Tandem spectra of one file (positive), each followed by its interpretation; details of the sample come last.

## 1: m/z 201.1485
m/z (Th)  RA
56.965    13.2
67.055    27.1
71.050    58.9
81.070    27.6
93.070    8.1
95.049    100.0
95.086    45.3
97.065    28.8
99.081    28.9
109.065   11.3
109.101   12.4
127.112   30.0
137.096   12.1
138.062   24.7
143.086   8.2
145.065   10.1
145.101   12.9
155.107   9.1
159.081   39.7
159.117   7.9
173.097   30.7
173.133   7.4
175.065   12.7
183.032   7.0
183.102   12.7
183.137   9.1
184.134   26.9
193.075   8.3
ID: C11H21O3+; most likely C11H20O3 as [M+H]+. No structure assigned. Eluted at 2.3 min.
Peak formulas, by exact mass: 183.137 C11H19O2+ loss of H2O | 155.107 C9H15O2+ loss of C2H6O | 137.096 C9H13O+ loss of C2H8O2 | 127.112 C8H15O+ loss of C3H6O2 | 109.101 C8H13+ loss of C3H8O3 | 109.065 C7H9O+ loss of C4H12O2 | 99.081 C6H11O+ loss of C5H10O2 | 97.065 C6H9O+ loss of C5H12O2 | 95.086 C7H11+ loss of C4H10O3 | 95.049 C6H7O+ loss of C5H14O2 | 93.070 C7H9+ loss of C4H12O3 | 81.070 C6H9+ loss of C5H12O3 | 71.050 C4H7O+ loss of C7H14O2 | 67.055 C5H7+ loss of C6H14O3

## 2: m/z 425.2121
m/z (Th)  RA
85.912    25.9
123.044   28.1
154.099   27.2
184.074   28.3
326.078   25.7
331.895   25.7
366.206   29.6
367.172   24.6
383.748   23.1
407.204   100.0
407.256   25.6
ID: Formula candidates: C17H33N2O10+ (42% of fragment height). If right, neutral C17H32N2O10, [M+H]+. Assuming C17H33N2O10+: fragments: 407.204 C17H31N2O9+, 367.172 C14H27N2O9+, 123.044 C7H7O2+. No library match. Eluted at 2.4 min.

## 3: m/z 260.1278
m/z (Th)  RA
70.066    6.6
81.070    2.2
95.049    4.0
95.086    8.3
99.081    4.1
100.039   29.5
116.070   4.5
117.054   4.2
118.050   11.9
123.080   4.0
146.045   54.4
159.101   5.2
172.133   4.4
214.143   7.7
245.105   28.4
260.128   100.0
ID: Best ion formula, uncertain: C15H18NO3+. Eluted at 2.3 min.
Peak formulas, by exact mass: 260.128 C15H18NO3+ (precursor) | 245.105 C14H15NO3+• | 118.050 C4H8NO3+ loss of C11H10 | 117.054 C5H9O3+ loss of C10H9N | 116.070 C5H10NO2+ loss of C10H8O | 100.039 C4H6NO2+ loss of C11H12O | 99.081 C6H11O+ loss of C9H7NO2 | 95.086 C7H11+ loss of C8H7NO3 | 95.049 C6H7O+ loss of C9H11NO2 | 81.070 C6H9+ loss of C9H9NO3 | 70.066 C4H8N+ loss of C11H10O3

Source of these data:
MS platform: Q Exactive
Study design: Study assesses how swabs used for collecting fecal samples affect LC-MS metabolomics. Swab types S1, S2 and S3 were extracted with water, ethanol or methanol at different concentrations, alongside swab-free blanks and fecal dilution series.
Run type: blank
Method: C18 RP-UHPLC Q Exactive positive
Title: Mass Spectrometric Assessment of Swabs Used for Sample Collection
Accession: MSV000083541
